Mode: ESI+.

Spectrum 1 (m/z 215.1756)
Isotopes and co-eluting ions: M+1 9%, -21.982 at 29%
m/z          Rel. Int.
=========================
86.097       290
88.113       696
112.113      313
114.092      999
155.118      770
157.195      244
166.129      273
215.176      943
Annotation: C11H23N2O2+; most likely C11H22N2O2 as [M+H]+. No structure assigned. (p = 0.86). It comes off at 13.8 min. CE 30.
Peaks: 215.176: C11H23N2O2+ (precursor) | 155.118: C8H15N2O+ (C3H8O lost) | 114.092: C6H12NO+ | 112.113: C7H14N+ | 88.113: C5H14N+ | 86.097: C5H12N+

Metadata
Sample origin: Homo sapiens
Acquired on: Thermo Q Exactive Orbitrap
Strain: mobilized peripheral blood CD34+ cells
Material: cultured cells
This injection: group: mPB-CD34+; chromatography: Reversed phase; ACQUITY UPLC HSS T3 (150 x 2.1mm,1.8um)
Title: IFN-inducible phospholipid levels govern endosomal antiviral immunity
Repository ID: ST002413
